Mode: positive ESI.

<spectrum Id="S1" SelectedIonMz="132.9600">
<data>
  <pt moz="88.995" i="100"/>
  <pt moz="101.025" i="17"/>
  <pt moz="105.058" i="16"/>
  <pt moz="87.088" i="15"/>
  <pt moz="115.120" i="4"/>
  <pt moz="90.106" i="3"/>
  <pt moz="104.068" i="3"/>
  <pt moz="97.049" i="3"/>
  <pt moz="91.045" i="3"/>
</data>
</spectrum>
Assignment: Likely inorganic or metal-containing ion. A better scan would help confirm this. tR 8.2 min.

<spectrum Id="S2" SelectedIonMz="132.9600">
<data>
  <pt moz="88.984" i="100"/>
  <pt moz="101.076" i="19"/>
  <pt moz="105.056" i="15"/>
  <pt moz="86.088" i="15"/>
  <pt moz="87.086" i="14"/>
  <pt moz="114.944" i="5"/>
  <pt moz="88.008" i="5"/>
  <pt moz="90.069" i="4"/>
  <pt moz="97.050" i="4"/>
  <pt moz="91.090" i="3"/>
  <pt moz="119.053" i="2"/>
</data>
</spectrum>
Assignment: Likely inorganic or metal-containing ion. A better scan would help confirm this. tR 8.2 min.

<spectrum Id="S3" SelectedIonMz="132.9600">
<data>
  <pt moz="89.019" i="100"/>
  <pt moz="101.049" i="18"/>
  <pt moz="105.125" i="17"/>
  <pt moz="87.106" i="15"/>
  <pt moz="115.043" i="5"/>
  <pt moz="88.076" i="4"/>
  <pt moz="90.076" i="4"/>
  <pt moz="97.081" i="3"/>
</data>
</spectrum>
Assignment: Likely inorganic or metal-containing ion. A better scan would help confirm this. tR 8.2 min.

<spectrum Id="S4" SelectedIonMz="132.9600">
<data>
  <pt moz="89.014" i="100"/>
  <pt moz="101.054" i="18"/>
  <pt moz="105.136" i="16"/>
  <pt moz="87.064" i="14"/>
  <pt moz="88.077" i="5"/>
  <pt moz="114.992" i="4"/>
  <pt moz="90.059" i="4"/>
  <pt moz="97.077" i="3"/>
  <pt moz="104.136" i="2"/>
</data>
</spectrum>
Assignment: Likely inorganic or metal-containing ion. A better scan would help confirm this. tR 8.2 min.

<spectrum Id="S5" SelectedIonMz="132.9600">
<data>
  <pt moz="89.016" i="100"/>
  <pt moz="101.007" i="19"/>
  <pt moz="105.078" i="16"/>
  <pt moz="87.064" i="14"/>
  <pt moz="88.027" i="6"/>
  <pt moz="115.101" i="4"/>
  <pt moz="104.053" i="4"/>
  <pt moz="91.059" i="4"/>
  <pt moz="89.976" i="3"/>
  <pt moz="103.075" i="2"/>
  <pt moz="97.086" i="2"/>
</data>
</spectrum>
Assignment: Likely inorganic or metal-containing ion. A better scan would help confirm this. tR 8.2 min.

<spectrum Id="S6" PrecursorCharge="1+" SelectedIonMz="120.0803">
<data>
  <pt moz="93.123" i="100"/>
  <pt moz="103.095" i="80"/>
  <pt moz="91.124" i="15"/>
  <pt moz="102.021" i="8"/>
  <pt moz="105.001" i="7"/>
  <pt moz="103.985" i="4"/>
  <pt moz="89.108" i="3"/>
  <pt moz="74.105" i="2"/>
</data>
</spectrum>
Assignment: Tentative composition C8H10N+. A better scan would help confirm this. Much of the strong signal is not assigned to this ion. tR 8.2 min.

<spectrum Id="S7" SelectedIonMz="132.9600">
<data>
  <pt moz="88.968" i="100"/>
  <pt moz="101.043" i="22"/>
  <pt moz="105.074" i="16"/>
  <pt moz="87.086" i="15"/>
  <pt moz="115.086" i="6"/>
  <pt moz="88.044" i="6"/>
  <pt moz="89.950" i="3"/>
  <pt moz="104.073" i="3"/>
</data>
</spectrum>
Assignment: Likely inorganic or metal-containing ion. A better scan would help confirm this. tR 8.3 min.

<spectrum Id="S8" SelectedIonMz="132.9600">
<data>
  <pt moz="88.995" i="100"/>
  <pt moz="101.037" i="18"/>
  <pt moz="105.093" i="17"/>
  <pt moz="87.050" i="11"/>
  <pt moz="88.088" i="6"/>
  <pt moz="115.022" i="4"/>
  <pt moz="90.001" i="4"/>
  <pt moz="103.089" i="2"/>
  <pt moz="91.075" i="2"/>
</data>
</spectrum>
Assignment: Likely inorganic or metal-containing ion. A better scan would help confirm this. tR 8.3 min.

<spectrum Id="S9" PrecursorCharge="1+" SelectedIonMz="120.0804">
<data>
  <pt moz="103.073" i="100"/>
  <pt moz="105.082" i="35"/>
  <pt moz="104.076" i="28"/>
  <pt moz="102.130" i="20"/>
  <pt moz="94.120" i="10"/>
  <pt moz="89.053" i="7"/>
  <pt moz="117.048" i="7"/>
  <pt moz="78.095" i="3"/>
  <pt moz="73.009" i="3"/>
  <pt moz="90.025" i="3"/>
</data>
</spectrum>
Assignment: Tentative composition C8H10N+. A better scan would help confirm this. Much of the strong signal is not assigned to this ion. tR 8.3 min.

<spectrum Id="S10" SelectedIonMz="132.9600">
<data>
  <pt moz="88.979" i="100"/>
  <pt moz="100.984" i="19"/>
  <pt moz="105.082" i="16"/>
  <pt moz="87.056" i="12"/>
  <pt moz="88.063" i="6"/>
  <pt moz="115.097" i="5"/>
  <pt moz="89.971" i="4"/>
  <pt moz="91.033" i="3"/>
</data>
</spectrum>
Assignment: Likely inorganic or metal-containing ion. A better scan would help confirm this. tR 8.3 min.

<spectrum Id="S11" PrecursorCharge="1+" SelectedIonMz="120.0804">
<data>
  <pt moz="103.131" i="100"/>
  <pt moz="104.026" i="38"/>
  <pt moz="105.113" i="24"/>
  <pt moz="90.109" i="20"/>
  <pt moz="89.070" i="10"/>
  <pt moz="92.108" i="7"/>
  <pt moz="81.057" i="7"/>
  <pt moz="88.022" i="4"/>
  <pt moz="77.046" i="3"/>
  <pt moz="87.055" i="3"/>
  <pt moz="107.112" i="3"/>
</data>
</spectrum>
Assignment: Tentative composition C8H10N+. A better scan would help confirm this. Much of the strong signal is not assigned to this ion. tR 8.3 min.

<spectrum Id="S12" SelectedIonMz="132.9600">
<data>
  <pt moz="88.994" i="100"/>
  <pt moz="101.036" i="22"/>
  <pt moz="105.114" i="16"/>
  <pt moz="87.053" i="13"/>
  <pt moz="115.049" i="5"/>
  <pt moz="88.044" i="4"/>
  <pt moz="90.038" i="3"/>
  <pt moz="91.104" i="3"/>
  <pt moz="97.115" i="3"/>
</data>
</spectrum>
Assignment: Likely inorganic or metal-containing ion. A better scan would help confirm this. tR 8.3 min.

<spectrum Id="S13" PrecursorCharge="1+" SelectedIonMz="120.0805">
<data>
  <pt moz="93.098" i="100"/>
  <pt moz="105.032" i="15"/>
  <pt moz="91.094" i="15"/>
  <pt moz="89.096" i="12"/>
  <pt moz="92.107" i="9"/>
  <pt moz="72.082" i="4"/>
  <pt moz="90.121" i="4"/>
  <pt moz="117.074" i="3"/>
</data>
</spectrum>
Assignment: Tentative composition C8H10N+. A better scan would help confirm this. Much of the strong signal is not assigned to this ion. tR 8.3 min.

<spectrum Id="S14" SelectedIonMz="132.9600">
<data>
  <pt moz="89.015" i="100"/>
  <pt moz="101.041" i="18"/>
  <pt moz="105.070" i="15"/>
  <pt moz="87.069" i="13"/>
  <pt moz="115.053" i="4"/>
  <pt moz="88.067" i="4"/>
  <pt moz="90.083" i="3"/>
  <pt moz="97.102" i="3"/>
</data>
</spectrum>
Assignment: Likely inorganic or metal-containing ion. A better scan would help confirm this. tR 8.3 min.

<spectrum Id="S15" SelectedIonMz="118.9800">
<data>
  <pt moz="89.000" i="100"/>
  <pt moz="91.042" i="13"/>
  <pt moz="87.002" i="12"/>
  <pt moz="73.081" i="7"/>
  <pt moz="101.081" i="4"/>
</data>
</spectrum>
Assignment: Likely inorganic or metal-containing ion. A better scan would help confirm this. tR 8.3 min.

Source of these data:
Organism or sample type: Homo sapiens
Mass spectrometer: LTQ Orbitrap Velos (Thermo Scientific)
Preparation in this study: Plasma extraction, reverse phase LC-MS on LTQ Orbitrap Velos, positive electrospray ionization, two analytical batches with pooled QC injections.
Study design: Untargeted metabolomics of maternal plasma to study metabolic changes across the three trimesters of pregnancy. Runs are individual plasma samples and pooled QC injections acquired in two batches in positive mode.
Sample metadata: material: maternal plasma
Dataset: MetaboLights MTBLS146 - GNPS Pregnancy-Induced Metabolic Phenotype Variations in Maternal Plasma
